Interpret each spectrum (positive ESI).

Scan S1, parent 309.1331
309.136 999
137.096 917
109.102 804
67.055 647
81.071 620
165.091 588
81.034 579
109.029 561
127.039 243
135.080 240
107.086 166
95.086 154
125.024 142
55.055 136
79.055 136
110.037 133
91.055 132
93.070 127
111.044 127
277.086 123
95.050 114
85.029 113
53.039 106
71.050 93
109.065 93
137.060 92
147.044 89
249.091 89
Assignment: Fragments with one fitting formula: 137.096 C9H13O+, 135.080 C9H11O+, 127.039 C6H7O3+, 125.024 C6H5O3+, 111.044 C6H7O2+, 109.102 C8H13+, 109.065 C7H9O+, 109.029 C6H5O2+, 107.086 C8H11+, 95.086 C7H11+, 95.050 C6H7O+, 93.070 C7H9+, 91.055 C7H7+, 85.029 C4H5O2+, 81.071 C6H9+, 81.034 C5H5O+. Formula: undetermined. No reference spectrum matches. Energy setting: 27.5.

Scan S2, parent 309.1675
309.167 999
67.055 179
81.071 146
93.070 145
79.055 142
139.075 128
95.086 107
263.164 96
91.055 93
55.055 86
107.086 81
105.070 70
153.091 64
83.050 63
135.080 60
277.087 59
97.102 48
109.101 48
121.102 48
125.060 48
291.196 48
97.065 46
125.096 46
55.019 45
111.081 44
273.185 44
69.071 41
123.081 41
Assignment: Tentative composition C15H26NaO5+. (p = 0.59). Energy setting: 27.5.
Peak formulas, by exact mass: 55.019 C3H3O+; 55.055 C4H7+; 67.055 C5H7+; 69.071 C5H9+; 79.055 C6H7+; 81.071 C6H9+; 83.050 C5H7O+; 91.055 C7H7+; 93.070 C7H9+; 95.086 C7H11+; 97.065 C6H9O+; 97.102 C7H13+; 105.070 C8H9+; 107.086 C8H11+; 109.101 C8H13+; 111.081 C7H11O+; 121.102 C9H13+; 123.081 C8H11O+; 125.060 C7H9O2+; 125.096 C8H13O+; 135.080 C9H11O+; 139.075 C8H11O2+; 153.091 C9H13O2+; 309.167 C15H26NaO5+ precursor

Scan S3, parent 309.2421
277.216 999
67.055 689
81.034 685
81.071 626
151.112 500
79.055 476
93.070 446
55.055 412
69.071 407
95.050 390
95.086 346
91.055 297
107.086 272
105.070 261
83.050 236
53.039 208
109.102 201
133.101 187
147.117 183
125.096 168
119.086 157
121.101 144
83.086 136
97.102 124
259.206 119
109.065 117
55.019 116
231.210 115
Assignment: Tentatively the lipid FA 18:3;O methyl ester (C19H32O3, [M+H]+). (p = 0.62). Energy setting: 27.5.
Peak formulas, by exact mass: 53.039 C4H5+; 55.019 C3H3O+; 55.055 C4H7+; 67.055 C5H7+; 69.071 C5H9+; 79.055 C6H7+; 81.034 C5H5O+; 81.071 C6H9+; 83.050 C5H7O+; 83.086 C6H11+; 91.055 C7H7+; 93.070 C7H9+; 95.050 C6H7O+; 95.086 C7H11+; 97.102 C7H13+; 105.070 C8H9+; 107.086 C8H11+; 109.065 C7H9O+; 109.102 C8H13+; 119.086 C9H11+; 121.101 C9H13+; 125.096 C8H13O+; 133.101 C10H13+; 147.117 C11H15+; 151.112 C10H15O+; 231.210 C17H27+ loss of C2H6O3; 259.206 C18H27O+ loss of CH6O2; 277.216 C18H29O2+ loss of CH4O

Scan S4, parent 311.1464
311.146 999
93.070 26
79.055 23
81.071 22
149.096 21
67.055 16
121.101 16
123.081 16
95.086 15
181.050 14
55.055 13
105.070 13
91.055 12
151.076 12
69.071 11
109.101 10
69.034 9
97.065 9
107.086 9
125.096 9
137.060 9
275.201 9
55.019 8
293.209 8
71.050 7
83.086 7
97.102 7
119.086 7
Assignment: Likely formula C14H24O6 ([M+Na]+, ion C14H24NaO6+). (p = 0.76). Energy setting: 27.5.
Peak formulas, by exact mass: 55.019 C3H3O+; 55.055 C4H7+; 67.055 C5H7+; 69.034 C4H5O+; 69.071 C5H9+; 71.050 C4H7O+; 79.055 C6H7+; 81.071 C6H9+; 83.086 C6H11+; 91.055 C7H7+; 93.070 C7H9+; 95.086 C7H11+; 97.065 C6H9O+; 97.102 C7H13+; 105.070 C8H9+; 107.086 C8H11+; 109.101 C8H13+; 119.086 C9H11+; 121.101 C9H13+; 123.081 C8H11O+; 125.096 C8H13O+; 137.060 C8H9O2+; 149.096 C10H13O+; 151.076 C9H11O2+; 311.146 C14H24NaO6+ precursor

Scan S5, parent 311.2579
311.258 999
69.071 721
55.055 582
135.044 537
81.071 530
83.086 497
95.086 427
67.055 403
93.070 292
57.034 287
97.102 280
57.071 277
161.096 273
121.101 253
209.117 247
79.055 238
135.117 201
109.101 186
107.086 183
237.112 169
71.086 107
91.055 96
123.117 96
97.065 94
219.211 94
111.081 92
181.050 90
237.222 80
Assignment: Tentatively the lipid MG 16:1 (C19H36O4, [M+H-H2O]+). (p = 0.53). Energy setting: 27.5.
Peak formulas, by exact mass: 55.055 C4H7+; 57.034 C3H5O+; 57.071 C4H9+; 67.055 C5H7+; 69.071 C5H9+; 71.086 C5H11+; 79.055 C6H7+; 81.071 C6H9+; 83.086 C6H11+; 91.055 C7H7+; 93.070 C7H9+; 95.086 C7H11+; 97.065 C6H9O+; 97.102 C7H13+; 107.086 C8H11+; 109.101 C8H13+; 111.081 C7H11O+; 121.101 C9H13+; 123.117 C9H15+; 135.117 C10H15+; 161.096 C11H13O+; 219.211 C16H27+ loss of C3H8O3; 237.222 C16H29O+ loss of C3H6O2; 311.258 C19H35O3+ precursor

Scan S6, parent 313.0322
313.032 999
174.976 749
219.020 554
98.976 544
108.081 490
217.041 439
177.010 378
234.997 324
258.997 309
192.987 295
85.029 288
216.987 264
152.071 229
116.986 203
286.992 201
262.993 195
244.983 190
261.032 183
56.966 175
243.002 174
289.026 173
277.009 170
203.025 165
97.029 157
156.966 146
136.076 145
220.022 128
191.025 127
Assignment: Fragments with one fitting formula: 152.071 C8H10NO2+, 136.076 C8H10NO+, 108.081 C7H10N+. Formula: undetermined. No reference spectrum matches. Energy setting: 27.5.

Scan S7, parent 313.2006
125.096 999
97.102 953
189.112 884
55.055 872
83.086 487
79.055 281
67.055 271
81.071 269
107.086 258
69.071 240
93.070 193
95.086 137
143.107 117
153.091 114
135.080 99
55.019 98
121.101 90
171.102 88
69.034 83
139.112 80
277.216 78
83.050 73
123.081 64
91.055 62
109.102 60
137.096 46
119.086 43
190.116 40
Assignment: Tentative composition C17H29O5+. (p = 0.88). Energy setting: 27.5.
Peak formulas, by exact mass: 55.019 C3H3O+; 55.055 C4H7+; 67.055 C5H7+; 69.034 C4H5O+; 69.071 C5H9+; 79.055 C6H7+; 81.071 C6H9+; 83.050 C5H7O+; 83.086 C6H11+; 91.055 C7H7+; 93.070 C7H9+; 95.086 C7H11+; 97.102 C7H13+; 107.086 C8H11+; 109.102 C8H13+; 119.086 C9H11+; 121.101 C9H13+; 123.081 C8H11O+; 125.096 C8H13O+; 135.080 C9H11O+; 137.096 C9H13O+; 139.112 C9H15O+; 143.107 C8H15O2+; 153.091 C9H13O2+; 171.102 C9H15O3+; 189.112 C9H17O4+

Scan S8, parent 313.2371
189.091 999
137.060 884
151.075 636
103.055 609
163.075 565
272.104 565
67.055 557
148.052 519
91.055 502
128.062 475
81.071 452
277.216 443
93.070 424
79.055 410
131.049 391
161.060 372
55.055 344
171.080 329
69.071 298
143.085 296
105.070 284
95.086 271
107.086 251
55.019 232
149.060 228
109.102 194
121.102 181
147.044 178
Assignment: Likely formula C18H32O4 ([M+H]+, ion C18H33O4+). (p = 0.85). Energy setting: 27.5.
Peak formulas, by exact mass: 55.019 C3H3O+; 55.055 C4H7+; 67.055 C5H7+; 69.071 C5H9+; 79.055 C6H7+; 81.071 C6H9+; 91.055 C7H7+; 93.070 C7H9+; 95.086 C7H11+; 103.055 C8H7+; 105.070 C8H9+; 107.086 C8H11+; 109.102 C8H13+; 121.102 C9H13+; 128.062 C10H8+•; 131.049 C9H7O+; 137.060 C8H9O2+; 143.085 C11H11+; 149.060 C9H9O2+; 151.075 C9H11O2+; 163.075 C10H11O2+; 277.216 C18H29O2+ loss of 2 H2O

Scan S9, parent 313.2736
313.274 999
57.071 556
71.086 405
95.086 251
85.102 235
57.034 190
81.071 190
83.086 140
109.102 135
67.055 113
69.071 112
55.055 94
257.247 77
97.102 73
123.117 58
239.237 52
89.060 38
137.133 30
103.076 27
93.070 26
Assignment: Probably MG 16:0, C19H38O4, as [M+H-H2O]+. (p = 0.84). Energy setting: 27.5.
Peak formulas, by exact mass: 55.055 C4H7+; 57.034 C3H5O+; 57.071 C4H9+; 67.055 C5H7+; 69.071 C5H9+; 71.086 C5H11+; 81.071 C6H9+; 83.086 C6H11+; 85.102 C6H13+; 93.070 C7H9+; 95.086 C7H11+; 97.102 C7H13+; 103.076 C5H11O2+; 109.102 C8H13+; 123.117 C9H15+; 137.133 C10H17+; 239.237 C16H31O+ loss of C3H6O2; 257.247 C16H33O2+ loss of C3H4O; 313.274 C19H37O3+ precursor

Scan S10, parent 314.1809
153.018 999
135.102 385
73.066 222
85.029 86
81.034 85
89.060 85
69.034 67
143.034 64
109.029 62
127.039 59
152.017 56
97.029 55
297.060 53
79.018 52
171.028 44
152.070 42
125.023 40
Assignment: Tentative composition C12H28NO8+. (p = 0.63). Energy setting: 27.5.
Peak formulas, by exact mass: 69.034 C4H5O+; 73.066 C4H9O+; 79.018 C5H3O+; 81.034 C5H5O+; 85.029 C4H5O2+; 89.060 C4H9O2+; 97.029 C5H5O2+; 109.029 C6H5O2+; 125.023 C6H5O3+; 127.039 C6H7O3+; 135.102 C6H15O3+; 143.034 C6H7O4+; 152.070 C8H10NO2+; 153.018 C7H5O4+; 171.028 C7H7O5+

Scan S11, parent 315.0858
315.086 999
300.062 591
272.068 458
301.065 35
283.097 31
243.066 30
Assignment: Tentatively Pilloin, COc1cc(O)c2c(=O)cc(-c3ccc(OC)c(O)c3)oc2c1 (C17H14O6, [M+H]+). (p = 0.70). Energy setting: 27.5.
Peak formulas, by exact mass: 243.066 C14H11O4+ loss of C3H4O2; 272.068 C15H12O5+•; 300.062 C16H12O6+•; 315.086 C17H15O6+ precursor
Possible structures for C17H14O6 [M+H]+ (probability): Pilloin, COc1cc(O)c2c(=O)cc(-c3ccc(OC)c(O)c3)oc2c1: 0.70; Velutin, COc1cc(O)c2c(=O)cc(-c3ccc(O)c(OC)c3)oc2c1: 0.08; none of these: 0.22

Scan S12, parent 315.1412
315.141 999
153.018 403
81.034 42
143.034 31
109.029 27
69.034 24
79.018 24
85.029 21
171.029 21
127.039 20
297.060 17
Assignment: Fragments with one fitting formula: 109.029 C6H5O2+, 85.029 C4H5O2+, 81.034 C5H5O+, 79.018 C5H3O+. Tentative formulas, best first: C13H24NaO7+ (76% of fragment height). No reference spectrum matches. Energy setting: 27.5.

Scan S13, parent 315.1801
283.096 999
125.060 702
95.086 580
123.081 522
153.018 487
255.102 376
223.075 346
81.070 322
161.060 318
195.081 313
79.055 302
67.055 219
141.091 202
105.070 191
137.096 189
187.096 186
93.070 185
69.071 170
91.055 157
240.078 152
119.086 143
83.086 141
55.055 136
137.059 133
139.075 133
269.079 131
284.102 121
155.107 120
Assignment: Tentative composition C16H27O6+. (p = 0.73). Energy setting: 27.5.
Peak formulas, by exact mass: 55.055 C4H7+; 67.055 C5H7+; 69.071 C5H9+; 79.055 C6H7+; 81.070 C6H9+; 83.086 C6H11+; 91.055 C7H7+; 93.070 C7H9+; 95.086 C7H11+; 105.070 C8H9+; 119.086 C9H11+; 123.081 C8H11O+; 125.060 C7H9O2+; 137.059 C8H9O2+; 137.096 C9H13O+; 139.075 C8H11O2+; 141.091 C8H13O2+; 153.018 C7H5O4+; 155.107 C9H15O2+; 161.060 C10H9O2+; 187.096 C9H15O4+

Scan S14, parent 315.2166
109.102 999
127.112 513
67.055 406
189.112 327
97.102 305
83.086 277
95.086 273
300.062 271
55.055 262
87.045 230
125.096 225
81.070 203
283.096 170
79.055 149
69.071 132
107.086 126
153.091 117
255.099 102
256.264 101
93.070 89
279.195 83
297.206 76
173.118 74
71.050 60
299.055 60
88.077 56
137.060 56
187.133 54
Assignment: Likely formula C17H30O5 ([M+H]+, ion C17H31O5+). (p = 0.79). Energy setting: 27.5.
Peak formulas, by exact mass: 55.055 C4H7+; 67.055 C5H7+; 69.071 C5H9+; 71.050 C4H7O+; 79.055 C6H7+; 81.070 C6H9+; 83.086 C6H11+; 87.045 C4H7O2+; 93.070 C7H9+; 95.086 C7H11+; 97.102 C7H13+; 107.086 C8H11+; 109.102 C8H13+; 125.096 C8H13O+; 127.112 C8H15O+; 137.060 C8H9O2+; 153.091 C9H13O2+; 173.118 C9H17O3+; 187.133 C10H19O3+; 189.112 C9H17O4+; 279.195 C17H27O3+ loss of 2 H2O; 297.206 C17H29O4+ loss of H2O

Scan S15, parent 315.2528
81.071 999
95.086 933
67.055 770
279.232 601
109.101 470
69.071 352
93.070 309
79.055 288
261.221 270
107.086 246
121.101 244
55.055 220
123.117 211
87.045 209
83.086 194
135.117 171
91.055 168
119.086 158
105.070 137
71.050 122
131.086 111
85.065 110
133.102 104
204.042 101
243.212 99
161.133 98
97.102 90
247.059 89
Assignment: Tentatively the lipid FA 18:1;O2 (C18H34O4, [M+H]+). (p = 0.54). Energy setting: 27.5.
Peak formulas, by exact mass: 55.055 C4H7+; 67.055 C5H7+; 69.071 C5H9+; 71.050 C4H7O+; 79.055 C6H7+; 81.071 C6H9+; 83.086 C6H11+; 85.065 C5H9O+; 87.045 C4H7O2+; 91.055 C7H7+; 93.070 C7H9+; 95.086 C7H11+; 97.102 C7H13+; 105.070 C8H9+; 107.086 C8H11+; 109.101 C8H13+; 119.086 C9H11+; 121.101 C9H13+; 123.117 C9H15+; 131.086 C10H11+; 133.102 C10H13+; 135.117 C10H15+; 161.133 C12H17+; 243.212 C18H27+ loss of H8O4; 261.221 C18H29O+ loss of 3 H2O; 279.232 C18H31O2+ loss of 2 H2O

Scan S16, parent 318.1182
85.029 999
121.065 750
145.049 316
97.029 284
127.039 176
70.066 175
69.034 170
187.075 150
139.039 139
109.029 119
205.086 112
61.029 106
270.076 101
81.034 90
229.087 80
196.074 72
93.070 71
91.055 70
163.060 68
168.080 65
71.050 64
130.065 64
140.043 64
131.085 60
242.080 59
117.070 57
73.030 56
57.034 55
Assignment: [M+NH4]+ of C13H16O8; a weak lead is Benzoic acid + 1O, O-Hex, O=C(O)c1ccc(OC2OC(CO)C(O)C(O)C2O)cc1 or something close to it. (p = 0.54). Energy setting: 27.5.
Peak formulas, by exact mass: 57.034 C3H5O+; 61.029 C2H5O2+; 69.034 C4H5O+; 71.050 C4H7O+; 81.034 C5H5O+; 85.029 C4H5O2+; 91.055 C7H7+; 93.070 C7H9+; 97.029 C5H5O2+; 109.029 C6H5O2+; 117.070 C9H9+; 121.065 C8H9O+; 127.039 C6H7O3+; 131.085 C10H11+; 139.039 C7H7O3+; 145.049 C6H9O4+; 163.060 C6H11O5+; 168.080 C12H10N+; 187.075 C12H11O2+; 205.086 C12H13O3+
Possible structures for C13H16O8 [M+NH4]+ (probability): Benzoic acid + 1O, O-Hex, O=C(O)c1ccc(OC2OC(CO)C(O)C(O)C2O)cc1: 0.30; O=C(O)c1cccc(OC2OC(CO)C(O)C(O)C2O)c1: 0.18; none of these: 0.52

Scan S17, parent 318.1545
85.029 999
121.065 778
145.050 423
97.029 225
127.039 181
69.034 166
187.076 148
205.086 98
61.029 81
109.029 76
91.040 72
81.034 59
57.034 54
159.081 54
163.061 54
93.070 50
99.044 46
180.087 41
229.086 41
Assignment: [M+NH4]+ of C14H20O7; a weak lead is Salidroside, OCC1OC(OCCc2ccc(O)cc2)C(O)C(O)C1O or something close to it. (p = 0.69). Energy setting: 27.5.
Peak formulas, by exact mass: 57.034 C3H5O+; 61.029 C2H5O2+; 69.034 C4H5O+; 81.034 C5H5O+; 85.029 C4H5O2+; 91.040 C3H7O3+; 93.070 C7H9+; 97.029 C5H5O2+; 99.044 C5H7O2+; 109.029 C6H5O2+; 121.065 C8H9O+; 127.039 C6H7O3+; 145.050 C6H9O4+; 159.081 C11H11O+; 163.061 C6H11O5+; 180.087 C6H14NO5+; 187.076 C12H11O2+; 205.086 C12H13O3+; 229.086 C14H13O3+ loss of H11NO4
Possible structures for C14H20O7 [M+NH4]+ (probability): Salidroside, OCC1OC(OCCc2ccc(O)cc2)C(O)C(O)C1O: 0.69; OCCc1ccc(OC2OC(CO)C(O)C(O)C2O)cc1: 0.09; none of these: 0.22

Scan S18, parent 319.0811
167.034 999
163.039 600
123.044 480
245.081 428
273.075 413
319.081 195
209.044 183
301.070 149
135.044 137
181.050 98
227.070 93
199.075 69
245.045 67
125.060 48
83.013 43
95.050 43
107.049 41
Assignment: Tentatively COc1cc(O)c2c(c1)OC(c1ccc(O)c(O)c1)C(O)C2=O (C16H14O7, [M+H]+). (p = 0.56). Energy setting: 27.5.
Peak formulas, by exact mass: 83.013 C4H3O2+; 95.050 C6H7O+; 107.049 C7H7O+; 123.044 C7H7O2+; 125.060 C7H9O2+; 135.044 C8H7O2+; 163.039 C9H7O3+; 167.034 C8H7O4+; 181.050 C9H9O4+; 199.075 C13H11O2+; 209.044 C10H9O5+; 227.070 C14H11O3+ loss of C2H4O4; 245.045 C13H9O5+ loss of C3H6O2; 245.081 C14H13O4+ loss of C2H2O3; 273.075 C15H13O5+ loss of CH2O2; 301.070 C16H13O6+ loss of H2O; 319.081 C16H15O7+ precursor
Possible structures for C16H14O7 [M+H]+ (probability): COc1cc(O)c2c(c1)OC(c1ccc(O)c(O)c1)C(O)C2=O: 0.56; Cc1c(O)cc2c(c1O)C(=O)C(O)C(c1ccc(O)c(O)c1)O2: 0.11; Cc1c(O)cc(O)c2c1OC(c1ccc(O)c(O)c1)C(O)C2=O: 0.05; none of these: 0.28

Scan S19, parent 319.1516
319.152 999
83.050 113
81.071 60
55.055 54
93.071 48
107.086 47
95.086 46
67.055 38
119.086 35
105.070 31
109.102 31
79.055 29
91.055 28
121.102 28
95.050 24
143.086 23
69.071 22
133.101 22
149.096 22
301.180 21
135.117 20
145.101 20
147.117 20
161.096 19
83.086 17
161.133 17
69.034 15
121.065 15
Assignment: Tentative composition C16H24NaO5+. (p = 0.69). Energy setting: 27.5.
Peak formulas, by exact mass: 55.055 C4H7+; 67.055 C5H7+; 69.034 C4H5O+; 69.071 C5H9+; 79.055 C6H7+; 81.071 C6H9+; 83.050 C5H7O+; 83.086 C6H11+; 91.055 C7H7+; 93.071 C7H9+; 95.050 C6H7O+; 95.086 C7H11+; 105.070 C8H9+; 107.086 C8H11+; 109.102 C8H13+; 119.086 C9H11+; 121.065 C8H9O+; 121.102 C9H13+; 133.101 C10H13+; 135.117 C10H15+; 143.086 C11H11+; 145.101 C11H13+; 147.117 C11H15+; 149.096 C10H13O+; 161.096 C11H13O+; 161.133 C12H17+; 319.152 C16H24NaO5+ precursor

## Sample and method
Study organism: Callistemon rigidus
Acquired on: Q Exactive
Data set: Reference metabolome of Callistemon rigidus, several tissues, redundant spectra removed
